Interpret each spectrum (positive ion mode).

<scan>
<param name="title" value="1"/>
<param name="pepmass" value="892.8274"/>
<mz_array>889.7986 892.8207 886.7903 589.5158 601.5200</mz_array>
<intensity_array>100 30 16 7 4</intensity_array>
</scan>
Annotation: Ion formula probably C56H110NO6+. A better scan would help confirm this. Much of the strong signal is not assigned to this ion. RT 626 s.

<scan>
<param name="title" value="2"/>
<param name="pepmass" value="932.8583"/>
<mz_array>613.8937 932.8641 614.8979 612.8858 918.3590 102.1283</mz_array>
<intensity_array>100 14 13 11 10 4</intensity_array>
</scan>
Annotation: Ion formula probably C59H114NO6+. A better scan would help confirm this. Much of the strong signal is not assigned to this ion. RT 628 s.

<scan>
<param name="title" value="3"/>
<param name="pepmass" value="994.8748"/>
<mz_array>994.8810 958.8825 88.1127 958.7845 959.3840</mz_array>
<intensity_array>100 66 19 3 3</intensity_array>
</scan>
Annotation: Ion formula probably C64H116NO6+. RT 629 s.

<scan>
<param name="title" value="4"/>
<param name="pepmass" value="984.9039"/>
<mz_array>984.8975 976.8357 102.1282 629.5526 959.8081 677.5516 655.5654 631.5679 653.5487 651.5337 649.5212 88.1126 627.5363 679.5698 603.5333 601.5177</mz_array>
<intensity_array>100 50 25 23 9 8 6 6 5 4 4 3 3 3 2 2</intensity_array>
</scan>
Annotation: Ion formula probably C63H118NO6+. RT 634 s.

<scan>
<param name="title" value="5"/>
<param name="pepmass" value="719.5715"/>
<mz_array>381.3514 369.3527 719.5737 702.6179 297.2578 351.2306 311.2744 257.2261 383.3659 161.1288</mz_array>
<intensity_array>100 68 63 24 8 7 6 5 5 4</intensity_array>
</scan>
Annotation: Tentatively the lipid CE 22:6 (C49H76O2, [M+Na]+). (p = 0.63). RT 635 s.

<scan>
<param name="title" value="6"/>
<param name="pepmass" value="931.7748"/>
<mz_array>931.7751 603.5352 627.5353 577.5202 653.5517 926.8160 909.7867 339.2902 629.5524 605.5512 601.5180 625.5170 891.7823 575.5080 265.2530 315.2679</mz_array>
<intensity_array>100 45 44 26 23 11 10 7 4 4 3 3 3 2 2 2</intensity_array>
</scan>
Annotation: Ion formula probably C59H104NaO6+. Class: Glycerolipids. (p = 0.67). RT 636 s.

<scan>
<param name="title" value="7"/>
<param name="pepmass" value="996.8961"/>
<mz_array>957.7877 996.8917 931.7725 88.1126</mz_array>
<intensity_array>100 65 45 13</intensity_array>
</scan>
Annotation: Ion formula probably C64H118NO6+. A better scan would help confirm this. Much of the strong signal is not assigned to this ion. RT 637 s.

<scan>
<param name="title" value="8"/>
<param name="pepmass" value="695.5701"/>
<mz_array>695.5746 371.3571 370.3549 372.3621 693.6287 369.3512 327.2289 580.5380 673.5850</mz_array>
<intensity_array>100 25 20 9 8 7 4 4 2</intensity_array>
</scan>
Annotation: Ion formula probably C47H76NaO2+. RT 638 s.

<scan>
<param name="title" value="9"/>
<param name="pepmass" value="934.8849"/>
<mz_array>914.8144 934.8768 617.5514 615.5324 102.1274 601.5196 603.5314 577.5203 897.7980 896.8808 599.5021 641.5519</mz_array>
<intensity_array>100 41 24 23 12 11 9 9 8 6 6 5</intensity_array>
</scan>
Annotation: Ion formula probably C59H116NO6+. Much of the strong signal is not assigned to this ion. RT 639 s.

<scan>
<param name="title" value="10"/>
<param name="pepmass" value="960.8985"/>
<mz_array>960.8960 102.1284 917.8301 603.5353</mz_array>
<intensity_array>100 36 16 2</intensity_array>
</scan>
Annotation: Ion formula probably C61H118NO6+. (p = 0.79). RT 642 s.

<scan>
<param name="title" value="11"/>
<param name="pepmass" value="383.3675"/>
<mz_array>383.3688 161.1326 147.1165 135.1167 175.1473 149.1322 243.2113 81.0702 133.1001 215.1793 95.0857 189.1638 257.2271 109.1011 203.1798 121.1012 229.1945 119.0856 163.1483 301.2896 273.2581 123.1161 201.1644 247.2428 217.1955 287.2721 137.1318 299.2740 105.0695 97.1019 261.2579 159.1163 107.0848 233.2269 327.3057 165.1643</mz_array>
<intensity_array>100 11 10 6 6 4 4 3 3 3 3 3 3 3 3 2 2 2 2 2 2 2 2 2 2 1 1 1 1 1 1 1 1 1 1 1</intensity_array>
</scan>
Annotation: The ion is C28H47+. (p = 1.00). RT 645 s.
Ranked candidates: Campesterol, CC(C)C(C)CCC(C)C1CCC2C3CC=C4CC(O)CCC4(C)C3CCC12C as [M+H-H2O]+: 0.30; 6alpha-hydroxycampestanol, CC(C)C(C)CCC(C)C1CCC2C3CC(O)C4CC(O)CCC4(C)C3CCC12C as [M+H-2H2O]+: 0.04; other: 0.66

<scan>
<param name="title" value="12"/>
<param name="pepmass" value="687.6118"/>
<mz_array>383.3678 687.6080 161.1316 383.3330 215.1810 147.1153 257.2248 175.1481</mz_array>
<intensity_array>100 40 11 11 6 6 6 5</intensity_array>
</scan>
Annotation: Tentatively SE 28:1/20:4, CCCCCC=CCC=CCC=CCC=CCCCC(=O)OC1CCC2(C)C(=CCC3C2CCC2(C)C(C(C)CCC(C)C(C)C)CCC32)C1 or a related isomer (C48H78O2, [M+H]+). (p = 0.67). RT 645 s.
Ranked candidates for C48H78O2 [M+H]+: SE 28:1/20:4, CCCCCC=CCC=CCC=CCC=CCCCC(=O)OC1CCC2(C)C(=CCC3C2CCC2(C)C(C(C)CCC(C)C(C)C)CCC32)C1: 0.67; CCC=CCC=CCC=CCCCCCCCCC(=O)OC1CCC2(C)C(=CCC3C2CCC2(C)C(C(C)C=CC(CC)C(C)C)CCC32)C1: 0.04; other: 0.29

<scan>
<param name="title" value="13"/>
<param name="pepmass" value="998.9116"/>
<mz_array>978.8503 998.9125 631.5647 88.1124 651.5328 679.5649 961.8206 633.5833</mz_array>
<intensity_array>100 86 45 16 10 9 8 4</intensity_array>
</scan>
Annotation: Ion formula probably C64H120NO6+. A better scan would help confirm this. RT 647 s.

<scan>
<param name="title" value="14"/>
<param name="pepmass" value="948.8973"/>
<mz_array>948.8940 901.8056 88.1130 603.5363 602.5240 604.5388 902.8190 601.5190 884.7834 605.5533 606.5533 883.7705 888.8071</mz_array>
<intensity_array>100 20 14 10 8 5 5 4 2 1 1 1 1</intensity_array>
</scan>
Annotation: The ion is C60H118NO6+. RT 654 s.

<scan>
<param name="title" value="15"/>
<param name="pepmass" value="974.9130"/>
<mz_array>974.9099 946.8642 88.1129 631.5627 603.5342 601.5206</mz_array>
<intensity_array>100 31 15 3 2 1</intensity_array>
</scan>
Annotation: Ion formula probably C62H120NO6+. RT 656 s.

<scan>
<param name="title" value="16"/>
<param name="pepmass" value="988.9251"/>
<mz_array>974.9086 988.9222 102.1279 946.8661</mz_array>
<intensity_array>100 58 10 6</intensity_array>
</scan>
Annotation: Ion formula probably C63H122NO6+. (p = 0.60). RT 657 s.

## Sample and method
Source: Mus musculus
Treatment: maternal Mediterranean high-fat diet, no BPA
Material: plasma
Time: 10 months
Data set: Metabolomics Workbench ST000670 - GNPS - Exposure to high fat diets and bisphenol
